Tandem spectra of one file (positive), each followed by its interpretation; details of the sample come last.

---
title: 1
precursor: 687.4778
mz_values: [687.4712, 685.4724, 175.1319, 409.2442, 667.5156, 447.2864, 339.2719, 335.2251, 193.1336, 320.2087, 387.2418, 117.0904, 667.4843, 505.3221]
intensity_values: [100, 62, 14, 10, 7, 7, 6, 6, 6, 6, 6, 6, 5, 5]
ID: Unknown. tR 8.1 min.

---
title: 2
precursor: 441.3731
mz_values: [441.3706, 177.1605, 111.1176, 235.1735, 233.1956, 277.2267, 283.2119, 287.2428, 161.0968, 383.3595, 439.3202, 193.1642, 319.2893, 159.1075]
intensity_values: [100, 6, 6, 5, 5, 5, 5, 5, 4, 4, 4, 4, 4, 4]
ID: Tentative composition C30H49O2+. This scan alone may not settle the call. tR 8.2 min.

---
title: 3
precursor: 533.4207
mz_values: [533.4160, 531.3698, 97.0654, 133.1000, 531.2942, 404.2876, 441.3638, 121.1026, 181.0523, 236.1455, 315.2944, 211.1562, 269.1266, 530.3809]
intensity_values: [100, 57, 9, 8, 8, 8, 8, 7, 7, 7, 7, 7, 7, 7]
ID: Low-mass fragments fit 121.1026 C9H13+. tR 8.2 min.

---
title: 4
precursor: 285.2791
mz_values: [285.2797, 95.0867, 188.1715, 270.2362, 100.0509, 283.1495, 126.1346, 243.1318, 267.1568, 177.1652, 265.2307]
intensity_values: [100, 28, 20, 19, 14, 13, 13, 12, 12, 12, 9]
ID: Tentative composition C18H37O2+. This scan alone may not settle the call. tR 8.2 min.

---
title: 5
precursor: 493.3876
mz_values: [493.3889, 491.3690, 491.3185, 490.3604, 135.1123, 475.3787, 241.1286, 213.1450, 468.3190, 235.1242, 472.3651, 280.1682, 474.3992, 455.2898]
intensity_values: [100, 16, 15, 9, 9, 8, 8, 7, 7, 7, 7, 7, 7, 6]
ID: Tentative composition C30H53O5+. tR 8.2 min.

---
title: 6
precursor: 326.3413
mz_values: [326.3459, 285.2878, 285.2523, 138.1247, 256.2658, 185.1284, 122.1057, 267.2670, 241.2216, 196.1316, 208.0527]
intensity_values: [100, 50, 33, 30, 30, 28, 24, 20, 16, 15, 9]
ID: Composition C21H44NO+; not identified further. This scan alone may not settle the call. tR 8.2 min.

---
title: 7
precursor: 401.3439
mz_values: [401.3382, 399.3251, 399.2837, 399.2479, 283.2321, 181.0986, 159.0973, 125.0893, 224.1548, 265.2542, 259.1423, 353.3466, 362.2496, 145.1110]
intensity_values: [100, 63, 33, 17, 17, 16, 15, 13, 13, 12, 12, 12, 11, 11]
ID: Tentative composition C27H45O2+. This scan alone may not settle the call. tR 8.2 min.

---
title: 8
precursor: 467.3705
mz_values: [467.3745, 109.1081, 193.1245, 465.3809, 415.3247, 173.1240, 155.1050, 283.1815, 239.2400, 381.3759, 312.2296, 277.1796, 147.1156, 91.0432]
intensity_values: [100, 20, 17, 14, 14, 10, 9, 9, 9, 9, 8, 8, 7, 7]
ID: Tentative composition C28H51O5+. This ion alone may not settle the call. tR 8.3 min.

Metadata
Source: Homo sapiens
Instrument: maXis
Study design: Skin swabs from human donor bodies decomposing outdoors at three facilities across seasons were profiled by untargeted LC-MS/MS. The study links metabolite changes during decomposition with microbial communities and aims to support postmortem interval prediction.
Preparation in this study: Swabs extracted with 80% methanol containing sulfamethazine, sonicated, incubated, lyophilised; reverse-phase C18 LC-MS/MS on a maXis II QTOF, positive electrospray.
Extract: 80% methanol
Clinical group: deceased
Method: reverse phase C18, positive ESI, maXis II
Treatment: decomposition of donor body outdoors
Material: skin swab
Study: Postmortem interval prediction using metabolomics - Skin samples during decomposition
